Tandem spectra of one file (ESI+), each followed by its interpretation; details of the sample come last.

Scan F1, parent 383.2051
- strong: 81.070 [C6H9+], 83.086 [C6H11+], 93.070 [C7H9+], 95.085 [C7H11+], 97.101 [C7H13+], 107.085 [C8H11+], 111.080 [C7H11O+], 123.080, 125.096, 175.099, 189.112 [C9H17O4+], 349.201
- very strong: 99.044 [C5H7O2+], 383.203 [C18H32NaO7+ precursor]
Interpretation: Tentative composition C18H32NaO7+. This spectrum alone may not be enough to confirm it. Retention time: 3.6 min.
Structure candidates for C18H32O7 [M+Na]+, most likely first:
  Tributyl citrate, CCCCOC(=O)CC(O)(CC(=O)OCCCC)C(=O)OCCCC, p=43%
  not listed, p=57%

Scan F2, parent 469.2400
- medium: 81.070 [C6H9+], 95.085 [C7H11+], 99.044 [C5H7O2+], 121.101, 123.080, 125.096, 140.068, 165.091 [C10H13O2+], 183.101 [C10H15O3+], 209.117 [C12H17O3+], 225.109 [C10H18NaO4+], 227.131, 281.135 [C13H22NaO5+]
- very strong: 469.239 [C22H38NaO9+ precursor]
Interpretation: Tentative composition C22H38NaO9+. Retention time: 3.8 min.

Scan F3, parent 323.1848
- strong: 81.070 [C6H9+], 93.070 [C7H9+], 95.085 [C7H11+], 99.044 [C5H7O2+], 99.080 [C6H11O+], 107.049 [C7H7O+], 107.087 [C8H11+], 109.065 [C7H9O+], 123.081, 125.096, 135.082, 153.093, 287.168
- very strong: 323.188 [C18H27O5+ precursor]
Interpretation: Tentative composition C18H27O5+. This scan alone may not settle the call. Retention time: 3.9 min.

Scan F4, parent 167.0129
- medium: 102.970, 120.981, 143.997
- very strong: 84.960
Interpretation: Reads as inorganic or metal-containing ion. Retention time: 4.0 min.

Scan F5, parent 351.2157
- medium: 81.070 [C6H9+], 93.070 [C7H9+], 95.086 [C7H11+], 99.044 [C5H7O2+], 99.081 [C6H11O+], 107.085 [C8H11+], 109.066 [C7H9O+], 111.082 [C7H11O+], 121.101, 123.082, 125.096, 209.117 [C12H17O3+], 333.210
- very strong: 351.219 [C20H31O5+ precursor]
Interpretation: Ion C20H31O5+, likely [M+H]+ of C20H30O5; structure open. Retention time: 3.8 min.

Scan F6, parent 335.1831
- medium: 81.070 [C6H9+], 85.065 [C5H9O+], 93.070 [C7H9+], 95.085 [C7H11+], 99.044 [C5H7O2+], 105.071 [C8H9+], 107.049 [C7H7O+], 107.086 [C8H11+], 109.065 [C7H9O+], 123.081, 125.096, 135.082, 153.093
- very strong: 335.182 [C17H28NaO5+ precursor]
Interpretation: Ion C17H28NaO5+, likely [M+Na]+ of C17H28O5; structure open. This scan alone may not settle the call. Retention time: 3.9 min.

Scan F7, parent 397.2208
- medium: 67.054, 83.085, 93.070, 135.080, 209.117
- strong: 81.070, 99.044, 107.085, 153.091, 227.127
- very strong: 97.101, 125.096, 189.112, 397.221
Interpretation: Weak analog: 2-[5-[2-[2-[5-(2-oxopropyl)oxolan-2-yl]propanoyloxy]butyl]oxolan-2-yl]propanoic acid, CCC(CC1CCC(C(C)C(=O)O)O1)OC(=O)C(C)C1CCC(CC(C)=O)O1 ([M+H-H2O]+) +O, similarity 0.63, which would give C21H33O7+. Candidate ion formulas, none certain: C21H33O7+, score 0.41. Low-mass fragments fit 107.085 C8H11+, 97.101 C7H13+, 93.070 C7H9+, 83.085 C6H11+, 81.070 C6H9+, 67.054 C5H7+. Retention time: 3.9 min.

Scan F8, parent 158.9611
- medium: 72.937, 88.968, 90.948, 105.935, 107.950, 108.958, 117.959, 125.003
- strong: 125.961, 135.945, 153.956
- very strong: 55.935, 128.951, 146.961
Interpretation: Reads as inorganic or metal-containing ion. Retention time: 3.8 min.

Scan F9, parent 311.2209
- strong: 93.070 [C7H9+], 97.065 [C6H9O+], 99.044 [C5H7O2+], 107.085 [C8H11+], 121.101, 125.060 [C7H9O2+], 225.112 [C12H17O4+ (C6H14 lost)], 293.214
- very strong: 81.070 [C6H9+], 95.085 [C7H11+], 123.080, 125.096, 275.204, 293.178
Interpretation: The ion is C18H31O4+. This scan alone may not settle the call. Retention time: 3.8 min.

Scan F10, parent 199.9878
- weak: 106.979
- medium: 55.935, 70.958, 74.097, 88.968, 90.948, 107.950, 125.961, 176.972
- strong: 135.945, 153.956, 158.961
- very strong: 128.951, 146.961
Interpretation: Reads as inorganic or metal-containing ion. Retention time: 3.9 min.

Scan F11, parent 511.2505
- weak: 97.101 [C7H13+], 99.044 [C5H7O2+], 107.085 [C8H11+], 121.101, 163.111 [C11H15O+], 211.094 [C9H16NaO4+], 324.149
- medium: 125.096, 189.112 [C9H17O4+], 245.137, 268.123, 323.146
- strong: 267.119 [C12H20NaO5+]
- very strong: 511.250 [C24H40NaO10+ precursor]
Interpretation: Tentative composition C24H40NaO10+. Retention time: 3.9 min.

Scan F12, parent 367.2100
- medium: 81.070 [C6H9+], 95.085 [C7H11+], 97.101 [C7H13+], 107.085 [C8H11+], 109.065 [C7H9O+], 123.080, 135.080, 153.093, 163.111 [C11H15O+], 189.115, 349.205
- strong: 99.044 [C5H7O2+], 125.096
- very strong: 367.215 [C20H31O6+ precursor]
Interpretation: Ion C20H31O6+, likely [M+H]+ of C20H30O6; structure open. This scan alone may not settle the call. Retention time: 3.7 min.

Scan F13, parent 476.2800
- medium: 109.101 [C8H13+], 123.080, 245.137 [C12H21O5+]
- strong: 71.049 [C4H7O+], 81.070 [C6H9+], 95.085 [C7H11+], 97.101 [C7H13+], 99.044 [C5H7O2+], 107.085 [C8H11+], 125.096, 227.127 [C12H19O4+], 233.076, 383.164
- very strong: 59.049 [C3H7O+]
Interpretation: Tentative composition C23H42NO9+. Retention time: 3.9 min.

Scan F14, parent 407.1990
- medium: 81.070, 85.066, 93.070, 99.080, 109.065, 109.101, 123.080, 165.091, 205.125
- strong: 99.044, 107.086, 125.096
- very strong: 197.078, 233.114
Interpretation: Low-mass fragments fit 109.101 C8H13+, 107.086 C8H11+, 93.070 C7H9+, 81.070 C6H9+. Retention time: 3.9 min.

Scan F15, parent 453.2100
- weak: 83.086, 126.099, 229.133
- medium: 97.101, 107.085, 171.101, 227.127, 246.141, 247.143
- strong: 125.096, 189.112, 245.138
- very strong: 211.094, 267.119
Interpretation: Low-mass fragments fit 107.085 C8H11+, 97.101 C7H13+. Retention time: 3.8 min.

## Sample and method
Organism or sample type: Homo sapiens
Mass spectrometer: Q Exactive
Preparation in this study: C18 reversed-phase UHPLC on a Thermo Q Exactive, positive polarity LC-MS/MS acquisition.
Material: feces
Method: C18 RP-UHPLC, positive mode, Q Exactive
Project: ONR HumanStudy
Tags: Sleep
